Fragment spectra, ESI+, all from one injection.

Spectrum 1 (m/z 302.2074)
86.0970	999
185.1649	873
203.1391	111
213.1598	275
Likely formula C14H27N3O4 ([M+H]+, ion C14H28N3O4+). RT 126 s.
Ranked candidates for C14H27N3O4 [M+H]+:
Ile-Val-Ala, CCC(C)C(N)C(=O)NC(C(=O)NC(C)C(=O)O)C(C)C 0.06
Leu-Val-Ala, CC(C)CC(N)C(=O)NC(C(=O)NC(C)C(=O)O)C(C)C 0.04
none of these 0.90
Annotated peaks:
86.0970: C5H12N+
185.1649: C10H21N2O+
203.1391: C9H19N2O3+
213.1598: C11H21N2O2+

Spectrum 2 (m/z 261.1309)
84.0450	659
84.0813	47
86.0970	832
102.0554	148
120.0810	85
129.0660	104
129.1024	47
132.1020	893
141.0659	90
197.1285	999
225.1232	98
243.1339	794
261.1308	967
By mass alone: 141.0659 C6H9N2O2+, 132.1020 C6H14NO2+, 129.0660 C5H9N2O2+, 120.0810 C8H10N+, 102.0554 C4H8NO2+, 86.0970 C5H12N+, 84.0450 C4H6NO+. RT 114 s.

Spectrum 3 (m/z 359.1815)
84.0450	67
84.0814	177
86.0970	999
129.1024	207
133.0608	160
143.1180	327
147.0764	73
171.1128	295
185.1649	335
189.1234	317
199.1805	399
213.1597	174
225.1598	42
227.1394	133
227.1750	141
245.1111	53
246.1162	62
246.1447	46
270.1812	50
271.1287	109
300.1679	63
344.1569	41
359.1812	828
Best ion formula, uncertain: C16H27N2O7+. This scan alone may not settle the call. RT 131 s.
Annotated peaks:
84.0450: C4H6NO+
84.0814: C5H10N+
86.0970: C5H12N+
129.1024: C6H13N2O+
133.0608: C4H9N2O3+
143.1180: C7H15N2O+
147.0764: C5H11N2O3+
171.1128: C8H15N2O2+
185.1649: C10H21N2O+
189.1234: C8H17N2O3+
199.1805: C11H23N2O+
213.1597: C11H21N2O2+
225.1598: C12H21N2O2+
227.1394: C11H19N2O3+
227.1750: C12H23N2O2+
271.1287: C12H19N2O5+
359.1812: precursor

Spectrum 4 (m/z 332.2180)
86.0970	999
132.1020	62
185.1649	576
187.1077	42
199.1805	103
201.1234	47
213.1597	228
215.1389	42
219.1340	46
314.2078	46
Tentatively Leu-Val-Thr, CC(C)CC(N)C(=O)NC(C(=O)NC(C(=O)O)C(C)O)C(C)C or a related isomer (C15H29N3O5, [M+H]+). Likely class: Polypeptides. RT 126 s.
Ranked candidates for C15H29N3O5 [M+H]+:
Leu-Val-Thr, CC(C)CC(N)C(=O)NC(C(=O)NC(C(=O)O)C(C)O)C(C)C 0.09
Val-Leu-Thr, CC(C)CC(NC(=O)C(N)C(C)C)C(=O)NC(C(=O)O)C(C)O 0.05
Ile-Val-Thr, CCC(C)C(N)C(=O)NC(C(=O)NC(C(=O)O)C(C)O)C(C)C 0.04
none of these 0.82
Annotated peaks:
86.0970: C5H12N+
132.1020: C6H14NO2+
185.1649: C10H21N2O+
187.1077: C8H15N2O3+
199.1805: C11H23N2O+
201.1234: C9H17N2O3+
213.1597: C11H21N2O2+
215.1389: C10H19N2O3+
219.1340: C9H19N2O4+
314.2078: C15H28N3O4+

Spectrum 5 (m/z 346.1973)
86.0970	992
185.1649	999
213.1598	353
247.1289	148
Likely formula C15H27N3O6 ([M+H]+, ion C15H28N3O6+). Likely class: Polypeptides. RT 118 s.
Ranked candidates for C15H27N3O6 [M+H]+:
Leu-Val-Asp, CC(C)CC(N)C(=O)NC(C(=O)NC(CC(=O)O)C(=O)O)C(C)C 0.30
Ile-Val-Asp, CCC(C)C(N)C(=O)NC(C(=O)NC(CC(=O)O)C(=O)O)C(C)C 0.10
none of these 0.60
Annotated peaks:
86.0970: C5H12N+
185.1649: C10H21N2O+
213.1598: C11H21N2O2+
247.1289: C10H19N2O5+

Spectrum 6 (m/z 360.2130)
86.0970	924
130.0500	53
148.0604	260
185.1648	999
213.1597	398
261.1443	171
Tentatively Ile-Val-Glu, CCC(C)C(N)C(=O)NC(C(=O)NC(CCC(=O)O)C(=O)O)C(C)C or a related isomer (C16H29N3O6, [M+H]+). Likely class: Polypeptides. RT 129 s.
Ranked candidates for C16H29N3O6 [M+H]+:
Leu-Val-Glu, CC(C)CC(N)C(=O)NC(C(=O)NC(CCC(=O)O)C(=O)O)C(C)C 0.18
Ile-Val-Glu, CCC(C)C(N)C(=O)NC(C(=O)NC(CCC(=O)O)C(=O)O)C(C)C 0.09
Val-Leu-Glu, CC(C)CC(NC(=O)C(N)C(C)C)C(=O)NC(CCC(=O)O)C(=O)O 0.04
none of these 0.69
Annotated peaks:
86.0970: C5H12N+
130.0500: C5H8NO3+
148.0604: C5H10NO4+
185.1648: C10H21N2O+
213.1597: C11H21N2O2+
261.1443: C11H21N2O5+

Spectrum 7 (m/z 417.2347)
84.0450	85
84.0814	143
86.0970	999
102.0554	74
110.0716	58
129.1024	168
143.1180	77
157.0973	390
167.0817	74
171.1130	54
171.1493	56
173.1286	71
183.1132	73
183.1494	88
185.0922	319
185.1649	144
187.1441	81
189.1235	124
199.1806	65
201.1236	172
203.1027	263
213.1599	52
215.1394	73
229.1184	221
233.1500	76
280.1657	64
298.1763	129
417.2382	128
Likely formula C18H32N4O7 ([M+H]+, ion C18H33N4O7+). RT 142 s.
Annotated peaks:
84.0450: C4H6NO+
84.0814: C5H10N+
86.0970: C5H12N+
102.0554: C4H8NO2+
110.0716: C5H8N3+
129.1024: C6H13N2O+
143.1180: C7H15N2O+
157.0973: C7H13N2O2+
167.0817: C8H11N2O2+
171.1130: C8H15N2O2+
171.1493: C9H19N2O+
173.1286: C8H17N2O2+
183.1132: C9H15N2O2+
183.1494: C10H19N2O+
185.0922: C8H13N2O3+
185.1649: C10H21N2O+
187.1441: C9H19N2O2+
189.1235: C8H17N2O3+
199.1806: C11H23N2O+
201.1236: C9H17N2O3+
203.1027: C8H15N2O4+
213.1599: C11H21N2O2+
215.1394: C10H19N2O3+
229.1184: C10H17N2O4+
233.1500: C10H21N2O4+
280.1657: C14H22N3O3+
298.1763: C14H24N3O4+
417.2382: precursor

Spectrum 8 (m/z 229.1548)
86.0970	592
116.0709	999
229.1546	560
Tentatively H-Ile-Pro-OH, CCC(C)C(N)C(=O)N1CCCC1C(=O)O or a related isomer (C11H20N2O3, [M+H]+). Likely class: Carboxylic acids and derivatives. RT 121 s.
Ranked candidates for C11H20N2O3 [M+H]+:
H-Ile-Pro-OH, CCC(C)C(N)C(=O)N1CCCC1C(=O)O 0.18
Leucylproline, CC(C)CC(N)C(=O)N1CCCC1C(=O)O 0.14
none of these 0.68
Annotated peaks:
86.0970: C5H12N+
116.0709: C5H10NO2+
229.1546: precursor

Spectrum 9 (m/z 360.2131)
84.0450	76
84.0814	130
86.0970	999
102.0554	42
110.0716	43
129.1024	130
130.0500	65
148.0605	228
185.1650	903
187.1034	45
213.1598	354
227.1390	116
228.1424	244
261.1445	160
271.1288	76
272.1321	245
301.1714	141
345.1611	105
Tentatively Ile-Val-Glu, CCC(C)C(N)C(=O)NC(C(=O)NC(CCC(=O)O)C(=O)O)C(C)C or a related isomer (C16H29N3O6, [M+H]+). Likely class: Polypeptides. RT 123 s.
Ranked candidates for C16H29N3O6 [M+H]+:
Leu-Val-Glu, CC(C)CC(N)C(=O)NC(C(=O)NC(CCC(=O)O)C(=O)O)C(C)C 0.18
Ile-Val-Glu, CCC(C)C(N)C(=O)NC(C(=O)NC(CCC(=O)O)C(=O)O)C(C)C 0.09
Val-Leu-Glu, CC(C)CC(NC(=O)C(N)C(C)C)C(=O)NC(CCC(=O)O)C(=O)O 0.04
none of these 0.69
Annotated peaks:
84.0450: C4H6NO+
84.0814: C5H10N+
86.0970: C5H12N+
102.0554: C4H8NO2+
110.0716: C5H8N3+
129.1024: C6H13N2O+
130.0500: C5H8NO3+
148.0605: C5H10NO4+
185.1650: C10H21N2O+
213.1598: C11H21N2O2+
227.1390: C11H19N2O3+
261.1445: C11H21N2O5+
271.1288: C12H19N2O5+

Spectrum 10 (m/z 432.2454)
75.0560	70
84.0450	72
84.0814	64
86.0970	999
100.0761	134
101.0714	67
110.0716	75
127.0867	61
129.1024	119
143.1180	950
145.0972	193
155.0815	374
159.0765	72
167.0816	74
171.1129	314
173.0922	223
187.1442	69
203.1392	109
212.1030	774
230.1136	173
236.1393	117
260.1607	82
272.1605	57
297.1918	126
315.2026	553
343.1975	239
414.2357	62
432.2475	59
Likely formula C18H33N5O7 ([M+H]+, ion C18H34N5O7+). RT 135 s.
Annotated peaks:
75.0560: C2H7N2O+
84.0450: C4H6NO+
84.0814: C5H10N+
86.0970: C5H12N+
100.0761: C5H10NO+
101.0714: C4H9N2O+
110.0716: C5H8N3+
127.0867: C6H11N2O+
129.1024: C6H13N2O+
143.1180: C7H15N2O+
145.0972: C6H13N2O2+
155.0815: C7H11N2O2+
159.0765: C6H11N2O3+
167.0816: C8H11N2O2+
171.1129: C8H15N2O2+
173.0922: C7H13N2O3+
187.1442: C9H19N2O2+
203.1392: C9H19N2O3+
212.1030: C9H14N3O3+
230.1136: C9H16N3O4+
236.1393: C12H18N3O2+
260.1607: C11H22N3O4+
272.1605: C12H22N3O4+
315.2026: C14H27N4O4+
343.1975: C15H27N4O5+
414.2357: C18H32N5O6+
432.2475: precursor

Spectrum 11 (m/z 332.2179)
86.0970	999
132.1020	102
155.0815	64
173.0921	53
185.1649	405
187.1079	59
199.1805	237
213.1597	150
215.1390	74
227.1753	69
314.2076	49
Likely formula C15H29N3O5 ([M+H]+, ion C15H30N3O5+). Likely class: Polypeptides. RT 131 s.
Ranked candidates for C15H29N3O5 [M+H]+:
Ile-Ile-Ser, CCC(C)C(N)C(=O)NC(C(=O)NC(CO)C(=O)O)C(C)CC 0.09
Ile-Leu-Ser, CCC(C)C(N)C(=O)NC(CC(C)C)C(=O)NC(CO)C(=O)O 0.08
Leu-Ile-Ser, CCC(C)C(NC(=O)C(N)CC(C)C)C(=O)NC(CO)C(=O)O 0.07
Leu-Leu-Ser, CC(C)CC(N)C(=O)NC(CC(C)C)C(=O)NC(CO)C(=O)O 0.05
none of these 0.71
Annotated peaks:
86.0970: C5H12N+
132.1020: C6H14NO2+
155.0815: C7H11N2O2+
173.0921: C7H13N2O3+
185.1649: C10H21N2O+
187.1079: C8H15N2O3+
199.1805: C11H23N2O+
213.1597: C11H21N2O2+
215.1390: C10H19N2O3+
227.1753: C12H23N2O2+
314.2076: C15H28N3O4+

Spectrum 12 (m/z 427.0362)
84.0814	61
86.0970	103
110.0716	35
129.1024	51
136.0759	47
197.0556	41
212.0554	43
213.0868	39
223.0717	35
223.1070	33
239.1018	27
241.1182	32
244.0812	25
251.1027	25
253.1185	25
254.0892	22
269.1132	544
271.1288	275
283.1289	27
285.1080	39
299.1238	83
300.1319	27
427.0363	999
By mass alone: 136.0759 C8H10NO+, 129.1024 C6H13N2O+, 110.0716 C5H8N3+, 86.0970 C5H12N+, 84.0814 C5H10N+. RT 130 s.

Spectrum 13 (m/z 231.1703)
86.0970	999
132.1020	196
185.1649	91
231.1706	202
Likely formula C11H22N2O3 ([M+H]+, ion C11H23N2O3+). Likely class: Carboxylic acids and derivatives. RT 139 s.
Ranked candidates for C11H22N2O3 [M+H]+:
CCCCNCC(=O)NC(C(=O)O)C(C)C 0.30
Leucylvaline, CC(C)CC(N)C(=O)NC(C(=O)O)C(C)C 0.12
H-Ile-Val-OH, CCC(C)C(N)C(=O)NC(C(=O)O)C(C)C 0.07
Valylleucine, CC(C)CC(NC(=O)C(N)C(C)C)C(=O)O 0.04
none of these 0.47
Annotated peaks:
86.0970: C5H12N+
132.1020: C6H14NO2+
185.1649: C10H21N2O+
231.1706: precursor

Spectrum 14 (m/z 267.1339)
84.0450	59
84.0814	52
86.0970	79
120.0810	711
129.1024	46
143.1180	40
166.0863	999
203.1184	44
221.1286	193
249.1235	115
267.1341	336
Likely H-Thr-Phe-OH, CC(O)C(N)C(=O)NC(Cc1ccccc1)C(=O)O or a close isomer (C13H18N2O4, [M+H]+). Likely class: Carboxylic acids and derivatives. RT 139 s.
Ranked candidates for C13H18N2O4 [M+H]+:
H-Thr-Phe-OH, CC(O)C(N)C(=O)NC(Cc1ccccc1)C(=O)O 0.85
none of these 0.15
Annotated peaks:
84.0450: C4H6NO+
84.0814: C5H10N+
86.0970: C5H12N+
120.0810: C8H10N+
129.1024: C6H13N2O+
143.1180: C7H15N2O+
166.0863: C9H12NO2+
203.1184: C12H15N2O+
221.1286: C12H17N2O2+
249.1235: C13H17N2O3+
267.1341: precursor

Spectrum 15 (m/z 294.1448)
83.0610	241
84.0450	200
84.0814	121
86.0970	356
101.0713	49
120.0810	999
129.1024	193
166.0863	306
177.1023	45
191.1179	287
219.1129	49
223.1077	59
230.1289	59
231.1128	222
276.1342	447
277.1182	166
Tentatively Gln-Phe, NC(=O)CCC(N)C(=O)NC(Cc1ccccc1)C(=O)O or a related isomer (C14H19N3O4, [M+H]+). Likely class: Carboxylic acids and derivatives. RT 138 s.
Ranked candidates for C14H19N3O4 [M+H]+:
Gln-Phe, NC(=O)CCC(N)C(=O)NC(Cc1ccccc1)C(=O)O 0.65
none of these 0.35
Annotated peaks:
83.0610: C4H7N2+
84.0450: C4H6NO+
84.0814: C5H10N+
86.0970: C5H12N+
101.0713: C4H9N2O+
120.0810: C8H10N+
129.1024: C6H13N2O+
166.0863: C9H12NO2+
177.1023: C10H13N2O+
191.1179: C11H15N2O+
219.1129: C12H15N2O2+
223.1077: C11H15N2O3+
230.1289: C13H16N3O+
231.1128: C13H15N2O2+
276.1342: C14H18N3O3+
277.1182: C14H17N2O4+

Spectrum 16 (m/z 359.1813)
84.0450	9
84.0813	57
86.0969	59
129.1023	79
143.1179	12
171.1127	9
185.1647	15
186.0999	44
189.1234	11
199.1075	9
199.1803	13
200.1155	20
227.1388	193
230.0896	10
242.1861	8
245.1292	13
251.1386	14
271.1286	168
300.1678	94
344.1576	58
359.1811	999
Likely formula C16H26N2O7 ([M+H]+, ion C16H27N2O7+). Likely class: Carboxylic acids and derivatives. RT 124 s.
Annotated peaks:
84.0450: C4H6NO+
84.0813: C5H10N+
86.0969: C5H12N+
129.1023: C6H13N2O+
143.1179: C7H15N2O+
171.1127: C8H15N2O2+
185.1647: C10H21N2O+
189.1234: C8H17N2O3+
199.1075: C9H15N2O3+
199.1803: C11H23N2O+
227.1388: C11H19N2O3+
245.1292: C14H17N2O2+
251.1386: C13H19N2O3+
271.1286: C12H19N2O5+
300.1678: C14H24N2O5+•
344.1576: C15H24N2O7+•
359.1811: precursor

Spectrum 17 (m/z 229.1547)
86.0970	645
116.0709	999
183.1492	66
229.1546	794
Tentatively H-Ile-Pro-OH, CCC(C)C(N)C(=O)N1CCCC1C(=O)O or a related isomer (C11H20N2O3, [M+H]+). Likely class: Carboxylic acids and derivatives. RT 115 s.
Ranked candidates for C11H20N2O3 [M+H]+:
H-Ile-Pro-OH, CCC(C)C(N)C(=O)N1CCCC1C(=O)O 0.18
Leucylproline, CC(C)CC(N)C(=O)N1CCCC1C(=O)O 0.14
none of these 0.68
Annotated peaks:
86.0970: C5H12N+
116.0709: C5H10NO2+
183.1492: C10H19N2O+
229.1546: precursor

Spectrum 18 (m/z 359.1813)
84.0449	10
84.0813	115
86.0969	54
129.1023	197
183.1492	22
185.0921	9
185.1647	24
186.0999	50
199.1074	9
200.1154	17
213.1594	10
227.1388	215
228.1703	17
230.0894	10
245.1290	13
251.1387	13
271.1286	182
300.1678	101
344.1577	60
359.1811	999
Likely formula C16H26N2O7 ([M+H]+, ion C16H27N2O7+). RT 118 s.
Annotated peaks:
84.0449: C4H6NO+
84.0813: C5H10N+
86.0969: C5H12N+
129.1023: C6H13N2O+
183.1492: C10H19N2O+
185.0921: C8H13N2O3+
185.1647: C10H21N2O+
199.1074: C9H15N2O3+
213.1594: C11H21N2O2+
227.1388: C11H19N2O3+
245.1290: C14H17N2O2+
251.1387: C13H19N2O3+
271.1286: C12H19N2O5+
300.1678: C14H24N2O5+•
344.1577: C15H24N2O7+•
359.1811: precursor

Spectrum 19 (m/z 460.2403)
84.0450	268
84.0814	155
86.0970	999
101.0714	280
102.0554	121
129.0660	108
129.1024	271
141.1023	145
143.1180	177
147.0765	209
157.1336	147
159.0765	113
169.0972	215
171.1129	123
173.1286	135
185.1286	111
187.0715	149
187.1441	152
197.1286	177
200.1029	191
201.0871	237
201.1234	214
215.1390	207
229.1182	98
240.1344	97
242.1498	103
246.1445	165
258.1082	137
Likely formula C19H33N5O8 ([M+H]+, ion C19H34N5O8+). This scan alone may not settle the call. RT 143 s.
Annotated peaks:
84.0450: C4H6NO+
84.0814: C5H10N+
86.0970: C5H12N+
101.0714: C4H9N2O+
102.0554: C4H8NO2+
129.0660: C5H9N2O2+
129.1024: C6H13N2O+
141.1023: C7H13N2O+
143.1180: C7H15N2O+
147.0765: C5H11N2O3+
157.1336: C8H17N2O+
159.0765: C6H11N2O3+
169.0972: C8H13N2O2+
171.1129: C8H15N2O2+
173.1286: C8H17N2O2+
185.1286: C9H17N2O2+
187.0715: C7H11N2O4+
187.1441: C9H19N2O2+
197.1286: C10H17N2O2+
200.1029: C8H14N3O3+
201.0871: C8H13N2O4+
201.1234: C9H17N2O3+
215.1390: C10H19N2O3+
229.1182: C10H17N2O4+
240.1344: C11H18N3O3+
242.1498: C11H20N3O3+
246.1445: C10H20N3O4+
258.1082: C10H16N3O5+

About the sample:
Organism listed for the study: Lingulodinium
Instrument: Q Exactive
Study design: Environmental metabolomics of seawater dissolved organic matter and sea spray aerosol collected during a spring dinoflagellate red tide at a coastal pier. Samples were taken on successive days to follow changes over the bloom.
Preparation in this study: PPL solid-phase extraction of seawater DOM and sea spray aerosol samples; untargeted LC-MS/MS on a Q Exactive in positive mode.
This injection: material: seawater dissolved organic matter (PPL extracted); method: positive mode; setting: coastal pier, red tide bloom
Project: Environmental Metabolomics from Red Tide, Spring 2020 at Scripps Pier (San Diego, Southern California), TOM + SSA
